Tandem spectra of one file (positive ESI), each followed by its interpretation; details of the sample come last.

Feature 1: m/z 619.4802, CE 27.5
strong (>30%): 184.073
medium (5-30%): 86.096 [C5H12N+]
weak (<5%): 69.207 98.346 125.000 [C2H6O4P+]
Result: Lipid SM 28:1;O2 (C33H67N2O6P, [M+H]+); chains and positions are not fixed. (p = 1.00).

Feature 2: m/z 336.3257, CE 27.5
strong (>30%): 98.060 [C5H8NO+] 336.325 [C22H42NO+ (precursor)]
medium (5-30%): 70.065 [C4H8N+] 86.060 [C4H8NO+]
weak (<5%): 69.033 99.063
Result: Tentatively 1-[(E)-octadec-9-enyl]pyrrolidin-2-one, CCCCCCCCC=CCCCCCCCCN1CCCC1=O or a related isomer (C22H41NO, [M+H]+). Likely class: Pyrrolidines. (p = 0.59).
Ranked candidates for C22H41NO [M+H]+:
1-[(E)-octadec-9-enyl]pyrrolidin-2-one, CCCCCCCCC=CCCCCCCCCN1CCCC1=O (59%)
something else (41%)

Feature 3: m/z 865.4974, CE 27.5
strong (>30%): 120.966 383.255 407.254 481.231 [C23H39NaO7P+] 505.231 [C25H39NaO7P+]
Result: Best ion formula, uncertain: C48H75NaO10P+.

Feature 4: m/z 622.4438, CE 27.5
strong (>30%): 184.073
medium (5-30%): 69.017 69.214 86.096 [C5H12N+]
Result: Composition C32H65NO8P+; not identified further. Likely class: Glycerophospholipids. (p = 0.99).

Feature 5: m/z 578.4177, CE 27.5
strong (>30%): 69.068 69.095 104.107 [C5H14NO+] 184.073
Result: Best ion formula, uncertain: C30H61NO7P+. Likely class: Glycerophospholipids. (p = 0.65).

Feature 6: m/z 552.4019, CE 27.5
strong (>30%): 104.107 [C5H14NO+] 184.073
medium (5-30%): 86.096 [C5H12N+]
Result: Ion C28H59NO7P+, likely [M+H]+ of C28H58NO7P; structure open. Likely class: Glycerophospholipids. (p = 0.98).

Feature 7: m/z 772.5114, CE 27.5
strong (>30%): 184.073
medium (5-30%): 86.096 [C5H12N+]
Result: Ion C41H75NO10P+, likely [M+H]+ of C41H74NO10P; structure open. Likely class: Glycerophospholipids. (p = 0.91).

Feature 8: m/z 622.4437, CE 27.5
strong (>30%): 184.073
medium (5-30%): 69.125 69.247 86.096 [C5H12N+] 98.344
Result: Composition C32H65NO8P+; not identified further. Likely class: Glycerophospholipids. (p = 1.00).

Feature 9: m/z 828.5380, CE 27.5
strong (>30%): 184.073
medium (5-30%): 86.096 [C5H12N+]
Result: Tentatively CCCCCC=CCC1C(=CC2OC2CCCC(=O)OC(COC(=O)CCCCCCCCCCCCCCC)COP(=O)([O-])OCC[N+](C)(C)C)C(=O)CC1O or a related isomer (C44H78NO11P, [M+H]+). (p = 0.51).
Ranked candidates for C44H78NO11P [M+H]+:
CCCCCC=CCC1C(=CC2OC2CCCC(=O)OC(COC(=O)CCCCCCCCCCCCCCC)COP(=O)([O-])OCC[N+](C)(C)C)C(=O)CC1O (42%)
CCCCCCC=CCCCCCCCC(=O)OCC(COP(=O)([O-])OCC[N+](C)(C)C)OC(=O)CCCC=CCC1C(O)CC(=O)C1C=CC(O)CCCCC (4%)
CCCCCCC=CCCCCCCCC(=O)OC(COC(=O)CCCC=CCC1C(O)CC(=O)C1C=CC(O)CCCCC)COP(=O)([O-])OCC[N+](C)(C)C (4%)
something else (50%)

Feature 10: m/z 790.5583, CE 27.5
strong (>30%): 184.073
medium (5-30%): 86.096 [C5H12N+] 125.000 [C2H6O4P+]
weak (<5%): 60.081 68.942 69.014 69.026 104.107 185.076
Result: Tentatively the lipid PC 34:2;O2 (C42H80NO10P, [M+H]+). (p = 0.63).

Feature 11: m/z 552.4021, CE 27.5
strong (>30%): 68.927 104.107 [C5H14NO+] 184.073
medium (5-30%): 69.103
Result: Best ion formula, uncertain: C28H59NO7P+. (p = 0.56).

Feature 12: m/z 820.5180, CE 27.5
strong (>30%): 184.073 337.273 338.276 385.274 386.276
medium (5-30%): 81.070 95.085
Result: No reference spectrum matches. No confident formula. By mass alone: 95.085 C7H11+, 81.070 C6H9+.

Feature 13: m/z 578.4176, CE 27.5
strong (>30%): 68.947 104.107 [C5H14NO+] 184.073
Result: Best ion formula, uncertain: C30H61NO7P+. Likely class: Glycerophospholipids. (p = 0.64).

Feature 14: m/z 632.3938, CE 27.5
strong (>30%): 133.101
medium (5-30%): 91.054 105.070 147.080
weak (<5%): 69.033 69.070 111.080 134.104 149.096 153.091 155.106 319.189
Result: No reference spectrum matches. Tentative formulas, best first: C39H54NO6+ (94% of fragment height). If C39H54NO6+: fragment formulas: 319.189 C19H27O4+, 149.096 C10H13O+, 147.080 C10H11O+, 133.101 C10H13+, 105.070 C8H9+, 91.054 C7H7+.

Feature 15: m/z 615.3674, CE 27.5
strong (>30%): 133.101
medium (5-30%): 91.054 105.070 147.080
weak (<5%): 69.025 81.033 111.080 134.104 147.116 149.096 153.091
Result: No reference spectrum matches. Tentative formulas, best first: C39H51O6+ (89% of fragment height). If right, neutral C39H50O6, [M+H]+. If C39H51O6+: main product ions: 147.080 C10H11O+, 133.101 C10H13+, 105.070 C8H9+, 91.054 C7H7+.
